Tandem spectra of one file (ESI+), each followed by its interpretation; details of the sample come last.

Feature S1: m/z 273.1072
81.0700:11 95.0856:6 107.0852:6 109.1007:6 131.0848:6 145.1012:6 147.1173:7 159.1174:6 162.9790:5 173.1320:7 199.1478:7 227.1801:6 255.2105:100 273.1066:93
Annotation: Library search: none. No confident formula. By mass alone: 147.1173 C11H15+, 145.1012 C11H13+, 131.0848 C10H11+, 107.0852 C8H11+, 95.0856 C7H11+, 81.0700 C6H9+. Eluted at 242 s.

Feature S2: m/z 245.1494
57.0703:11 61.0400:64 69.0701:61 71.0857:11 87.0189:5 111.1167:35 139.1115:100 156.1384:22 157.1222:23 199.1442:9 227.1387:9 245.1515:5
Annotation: [M+H]+ of C11H20N2O4; best candidate, uncertain: 2-(carbamoylcarbamoyl)-2-ethyl-3-methylhexanoic acid, CCCC(C)C(CC)(C(=O)O)C(=O)NC(N)=O. Likely class: Carboxylic acids and derivatives. Estimated probability 0.67. Eluted at 251 s.
Peaks: 245.1515: C11H21N2O4+ precursor; 227.1387: C11H19N2O3+ (loss of H2O); 199.1442: C10H19N2O2+ (loss of CH2O2); 157.1222: C9H17O2+ (loss of C2H4N2O2); 156.1384: C9H18NO+ (loss of C2H3NO3); 139.1115: C9H15O+; 111.1167: C8H15+; 87.0189: C2H3N2O2+; 71.0857: C5H11+; 69.0701: C5H9+; 57.0703: C4H9+
Structure candidates for C11H20N2O4 [M+H]+, most likely first: 2-(carbamoylcarbamoyl)-2-ethyl-3-methylhexanoic acid, CCCC(C)C(CC)(C(=O)O)C(=O)NC(N)=O (0.67); other (0.33)

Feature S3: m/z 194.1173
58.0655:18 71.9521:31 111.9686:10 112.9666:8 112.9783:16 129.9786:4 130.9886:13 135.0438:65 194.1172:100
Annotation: Likely formula C11H16NO2 ([M]+, ion C11H16NO2+). Estimated probability 0.81. Eluted at 267 s.
Peaks: 194.1172: C11H16NO2+ precursor; 135.0438: C8H7O2+ (loss of C3H9N); 58.0655: C3H8N+
Structure candidates for C11H16NO2 [M]+, most likely first: (4-carboxyphenyl)methyl-trimethylazanium, C[N+](C)(C)Cc1ccc(C(=O)O)cc1 (0.48); (3-carboxyphenyl)methyl-trimethylazanium, C[N+](C)(C)Cc1cccc(C(=O)O)c1 (0.03); other (0.49)

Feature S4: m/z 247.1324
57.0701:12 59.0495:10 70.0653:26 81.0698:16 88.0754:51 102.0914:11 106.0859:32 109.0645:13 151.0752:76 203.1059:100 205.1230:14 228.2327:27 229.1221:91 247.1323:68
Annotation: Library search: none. No confident formula. Precursor loses H2O to 229.1221, C2H2O to 205.1230. By mass alone: 109.0645 C7H9O+, 102.0914 C5H12NO+, 88.0754 C4H10NO+, 81.0698 C6H9+, 70.0653 C4H8N+, 59.0495 C3H7O+, 57.0701 C4H9+. Eluted at 257 s.

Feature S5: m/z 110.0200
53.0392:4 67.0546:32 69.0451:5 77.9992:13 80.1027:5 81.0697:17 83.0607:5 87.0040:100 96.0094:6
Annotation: Likely magnesium adduct ion: MgC2H4N3O+. A better scan would help confirm this. Estimated probability 0.90. Eluted at 234 s.

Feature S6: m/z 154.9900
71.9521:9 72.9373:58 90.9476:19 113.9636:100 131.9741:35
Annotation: Likely inorganic or metal-containing ion. Estimated probability 0.80. Eluted at 257 s.

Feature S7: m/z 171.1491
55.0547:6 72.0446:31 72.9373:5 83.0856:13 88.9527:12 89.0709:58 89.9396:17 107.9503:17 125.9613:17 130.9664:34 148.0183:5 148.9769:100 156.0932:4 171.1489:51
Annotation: Tentative composition C9H19N2O+. Eluted at 250 s.

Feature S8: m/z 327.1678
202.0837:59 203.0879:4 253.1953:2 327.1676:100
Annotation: Likely formula C17H24N2O3 ([M+Na]+, ion C17H24N2NaO3+). A better scan would help confirm this. Estimated probability 0.75. Eluted at 236 s.
Peaks: 327.1676: C17H24N2NaO3+ precursor; 202.0837: C10H13NNaO2+

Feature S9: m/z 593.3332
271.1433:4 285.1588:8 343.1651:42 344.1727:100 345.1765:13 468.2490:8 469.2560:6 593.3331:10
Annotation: Likely formula C33H44N4O6 ([M+H]+, ion C33H45N4O6+). Likely class: Tetrapyrroles and derivatives. Estimated probability 0.74. Eluted at 230 s.
Peaks: 593.3331: C33H45N4O6+ precursor; 468.2490: C26H34N3O5+; 344.1727: C19H24N2O4+•; 343.1651: C19H23N2O4+; 285.1588: C17H21N2O2+; 271.1433: C16H19N2O2+
Structure candidates for C33H44N4O6 [M+H]+, most likely first: CCC1=C(C)C(Cc2[nH]c(C=C3N=C(CC4NC(=O)C(C)C4CC)C(C)=C3CCC(=O)O)c(CCC(=O)O)c2C)NC1=O (in silico) (0.16); other (0.84)

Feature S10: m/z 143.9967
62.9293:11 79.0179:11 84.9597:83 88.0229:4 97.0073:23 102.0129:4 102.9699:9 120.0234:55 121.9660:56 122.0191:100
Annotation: Likely inorganic or metal-containing ion. A better scan would help confirm this. Estimated probability 0.78. Eluted at 260 s.

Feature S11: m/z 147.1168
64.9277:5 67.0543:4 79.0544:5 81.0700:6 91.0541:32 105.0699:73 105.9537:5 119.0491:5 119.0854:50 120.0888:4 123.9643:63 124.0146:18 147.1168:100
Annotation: Tentative composition C11H15+. Estimated probability 0.89. Eluted at 243 s.
Peaks: 147.1168: C11H15+ precursor; 119.0854: C9H11+ (loss of C2H4); 105.0699: C8H9+ (loss of C3H6); 91.0541: C7H7+ (loss of C4H8); 81.0700: C6H9+ (loss of C5H6); 79.0544: C6H7+ (loss of C5H8); 67.0543: C5H7+ (loss of C6H8)

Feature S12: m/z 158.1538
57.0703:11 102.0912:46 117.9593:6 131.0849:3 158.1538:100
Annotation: Likely formula C9H19NO ([M+H]+, ion C9H20NO+). A better scan would help confirm this. Estimated probability 0.93. Eluted at 275 s.
Peaks: 158.1538: C9H20NO+ precursor; 102.0912: C5H12NO+ (loss of C4H8); 57.0703: C4H9+

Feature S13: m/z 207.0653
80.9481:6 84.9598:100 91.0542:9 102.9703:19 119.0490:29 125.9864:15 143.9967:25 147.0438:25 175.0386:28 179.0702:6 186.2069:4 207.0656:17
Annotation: [M+H-H2O]+ of C11H12O5; best candidate, uncertain: Sinapic acid, COc1cc(C=CC(=O)O)cc(OC)c1O. Much of the strong signal is not assigned to this ion. Eluted at 238 s.

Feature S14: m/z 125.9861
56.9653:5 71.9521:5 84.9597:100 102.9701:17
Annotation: Likely calcium adduct ion: CaC3H4NO2+. Estimated probability 0.65. Eluted at 282 s.

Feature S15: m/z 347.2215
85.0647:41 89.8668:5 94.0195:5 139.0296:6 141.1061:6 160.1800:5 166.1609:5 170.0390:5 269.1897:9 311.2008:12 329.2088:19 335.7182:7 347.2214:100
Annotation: Ion formula C21H31O4+; adduct and structure open. A better scan would help confirm this. Estimated probability 0.98. Eluted at 262 s.
Peaks: 347.2214: C21H31O4+ precursor; 311.2008: C21H27O2+ (loss of 2 H2O); 269.1897: C19H25O+ (loss of C2H6O3); 85.0647: C5H9O+
Structure candidates for C21H30O4 [M+H]+, most likely first: CC12CCC(O)CC1=CCC1C2CCC2(C)C1CC1OC12C(=O)CO (0.23); other (0.77)

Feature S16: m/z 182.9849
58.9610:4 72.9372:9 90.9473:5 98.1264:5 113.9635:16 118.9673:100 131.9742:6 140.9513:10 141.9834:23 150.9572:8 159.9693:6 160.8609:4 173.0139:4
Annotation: Likely inorganic or metal-containing ion. Estimated probability 0.80. Eluted at 279 s.

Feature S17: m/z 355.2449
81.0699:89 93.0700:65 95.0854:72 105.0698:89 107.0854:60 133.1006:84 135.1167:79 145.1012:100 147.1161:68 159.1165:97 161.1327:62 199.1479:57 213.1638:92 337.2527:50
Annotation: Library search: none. Tentative formulas, best first: C24H35S+ (score 0.53, explains 96%). If C24H35S+: fragments: 213.1638 C16H21+, 199.1479 C15H19+, 161.1327 C12H17+, 159.1165 C12H15+, 147.1161 C11H15+, 145.1012 C11H13+, 135.1167 C10H15+, 133.1006 C10H13+, 107.0854 C8H11+, 105.0698 C8H9+, 95.0854 C7H11+, 93.0700 C7H9+, 81.0699 C6H9+. Eluted at 262 s.

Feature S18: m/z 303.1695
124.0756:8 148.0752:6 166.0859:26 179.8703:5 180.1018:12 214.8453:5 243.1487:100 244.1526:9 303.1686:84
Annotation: [M+H]+ of C17H22N2O3; a weak lead is CCC1=C(C)C(=O)NC1=Cc1[nH]c(C)c(CCC(=O)O)c1C or something close to it. Likely class: Tetrapyrroles and derivatives. Estimated probability 0.51. Eluted at 273 s.
Peaks: 303.1686: C17H23N2O3+ precursor; 243.1487: C15H19N2O+ (loss of C2H4O2); 180.1018: C10H14NO2+; 166.0859: C9H12NO2+; 148.0752: C9H10NO+; 124.0756: C7H10NO+
Structure candidates for C17H22N2O3 [M+H]+, most likely first: CCC1=C(C)C(=O)NC1=Cc1[nH]c(C)c(CCC(=O)O)c1C (0.29); CCC1=C(CC)C(=Cc2[nH]cc(CCC(=O)O)c2C)NC1=O (0.05); CCC1=C(C)C(=O)NC1=Cc1cc(C)c(CCCC(=O)O)[nH]1 (0.04); other (0.62)

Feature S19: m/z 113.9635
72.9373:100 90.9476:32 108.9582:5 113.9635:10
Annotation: Likely inorganic or metal-containing ion. Estimated probability 0.80. Eluted at 280 s.

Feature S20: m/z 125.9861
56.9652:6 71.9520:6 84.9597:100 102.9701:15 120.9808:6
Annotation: Likely calcium adduct ion: CaC3H4NO2+. Estimated probability 0.65. Eluted at 258 s.

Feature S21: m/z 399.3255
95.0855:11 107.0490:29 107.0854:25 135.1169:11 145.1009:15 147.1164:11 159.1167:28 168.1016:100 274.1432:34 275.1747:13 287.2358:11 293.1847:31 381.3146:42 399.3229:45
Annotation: Ion formula C27H43O2+; adduct and structure open. Likely class: Steroids and steroid derivatives. A better scan would help confirm this. Estimated probability 0.98. Eluted at 272 s.
Peaks: 399.3229: C27H43O2+ precursor; 381.3146: C27H41O+ (loss of H2O); 287.2358: C20H31O+; 159.1167: C12H15+; 147.1164: C11H15+; 145.1009: C11H13+; 135.1169: C10H15+; 107.0854: C8H11+; 107.0490: C7H7O+; 95.0855: C7H11+

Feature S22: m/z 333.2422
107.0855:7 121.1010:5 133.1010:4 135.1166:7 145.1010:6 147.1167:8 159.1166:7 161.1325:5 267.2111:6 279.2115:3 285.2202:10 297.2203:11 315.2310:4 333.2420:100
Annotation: [M+H]+ of C21H32O3; a weak lead is Alfaxalone, CC(=O)C1CCC2C3CCC4CC(O)CCC4(C)C3C(=O)CC12C or something close to it. Likely class: Steroids and steroid derivatives. Estimated probability 0.63. Eluted at 230 s.
Peaks: 333.2420: C21H33O3+ precursor; 315.2310: C21H31O2+ (loss of H2O); 297.2203: C21H29O+ (loss of 2 H2O); 285.2202: C20H29O+ (loss of CH4O2); 279.2115: C21H27+ (loss of 3 H2O); 267.2111: C20H27+ (loss of CH6O3); 161.1325: C12H17+; 159.1166: C12H15+; 147.1167: C11H15+; 145.1010: C11H13+; 135.1166: C10H15+; 133.1010: C10H13+; 121.1010: C9H13+; 107.0855: C8H11+
Structure candidates for C21H32O3 [M+H]+, most likely first: Alfaxalone, CC(=O)C1CCC2C3CCC4CC(O)CCC4(C)C3C(=O)CC12C (0.47); CC(=O)C1CCC2C3CCC4CC(O)CCC4(C)C3C3OC3C12C (0.06); other (0.47)

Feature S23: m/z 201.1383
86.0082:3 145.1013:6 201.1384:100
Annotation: Likely formula C13H16N2 ([M+H]+, ion C13H17N2+). A better scan would help confirm this. Estimated probability 0.84. Eluted at 249 s.
Peaks: 201.1384: C13H17N2+ precursor; 145.1013: C11H13+ (loss of C2H4N2)

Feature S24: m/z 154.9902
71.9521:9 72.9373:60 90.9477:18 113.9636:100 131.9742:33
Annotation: Likely inorganic or metal-containing ion. Estimated probability 0.80. Eluted at 227 s.

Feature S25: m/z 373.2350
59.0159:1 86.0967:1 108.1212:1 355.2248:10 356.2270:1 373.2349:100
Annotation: Likely formula C21H34O4 ([M+Na]+, ion C21H34NaO4+). A better scan would help confirm this. Estimated probability 0.88. Eluted at 232 s.
Peaks: 373.2349: C21H34NaO4+ precursor; 355.2248: C21H32NaO3+ (loss of H2O)
Structure candidates for C21H34O4 [M+Na]+, most likely first: Carboprostacyclin, CCCCCC(O)C=CC1C(O)CC2CC(=CCCCC(=O)O)CC21 (0.13); 5-trans U-46619, CCCCCC(O)C=CC1C2CC(CO2)C1CC=CCCCC(=O)O (0.04); other (0.83)

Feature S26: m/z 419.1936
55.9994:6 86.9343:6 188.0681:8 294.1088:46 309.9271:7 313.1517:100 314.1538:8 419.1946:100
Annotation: Tentative composition C23H28N2NaO4+. Estimated probability 0.64. Eluted at 269 s.
Peaks: 419.1946: C23H28N2NaO4+ precursor; 313.1517: C16H22N2NaO3+; 294.1088: C16H17NNaO3+; 188.0681: C9H11NNaO2+

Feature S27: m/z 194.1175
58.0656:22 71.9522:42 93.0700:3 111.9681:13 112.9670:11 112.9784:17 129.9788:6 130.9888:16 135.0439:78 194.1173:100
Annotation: Likely formula C11H16NO2 ([M]+, ion C11H16NO2+). Estimated probability 0.81. Eluted at 233 s.
Peaks: 194.1173: C11H16NO2+ precursor; 135.0439: C8H7O2+ (loss of C3H9N); 93.0700: C7H9+; 58.0656: C3H8N+
Structure candidates for C11H16NO2 [M]+, most likely first: (4-carboxyphenyl)methyl-trimethylazanium, C[N+](C)(C)Cc1ccc(C(=O)O)cc1 (0.48); (3-carboxyphenyl)methyl-trimethylazanium, C[N+](C)(C)Cc1cccc(C(=O)O)c1 (0.03); other (0.49)

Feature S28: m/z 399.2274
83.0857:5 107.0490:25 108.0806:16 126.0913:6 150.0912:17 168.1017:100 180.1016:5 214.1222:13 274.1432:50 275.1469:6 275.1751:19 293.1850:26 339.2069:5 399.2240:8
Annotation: Likely formula C23H30N2O4 ([M+H]+, ion C23H31N2O4+). Estimated probability 0.84. Eluted at 275 s.
Peaks: 399.2240: C23H31N2O4+ precursor; 339.2069: C21H27N2O2+ (loss of C2H4O2); 293.1850: C16H25N2O3+; 275.1751: C16H23N2O2+; 274.1432: C16H20NO3+; 214.1222: C14H16NO+; 180.1016: C10H14NO2+; 168.1017: C9H14NO2+; 150.0912: C9H12NO+; 126.0913: C7H12NO+; 108.0806: C7H10N+; 107.0490: C7H7O+; 83.0857: C6H11+

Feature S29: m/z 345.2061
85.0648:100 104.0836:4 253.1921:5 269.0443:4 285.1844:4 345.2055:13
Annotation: Tentative composition C21H29O4+. Estimated probability 0.64. Eluted at 238 s.
Peaks: 345.2055: C21H29O4+ precursor; 285.1844: C19H25O2+ (loss of C2H4O2); 85.0648: C5H9O+
Structure candidates for C21H28O4 [M+H]+, most likely first: CC(=O)C1CCC2C3C(O)CC4=CC(=O)CCC4(C)C3C(=O)CC12C (0.11); CC(=O)C1CCC2C3CCC45OC4C(=O)CCC5(C)C3C(=O)CC12C (0.07); CC(=O)C1CCC2C3CCC4=CC(=O)CC(O)C4(C)C3C(=O)CC12C (0.06); other (0.76)

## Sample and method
Sample origin: Rattus
Mass spectrometer: Q Exactive
Preparation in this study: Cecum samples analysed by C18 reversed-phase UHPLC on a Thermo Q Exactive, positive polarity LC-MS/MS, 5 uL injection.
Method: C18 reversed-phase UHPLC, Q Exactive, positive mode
Material: cecum
Study: SEED - Rat Cecum
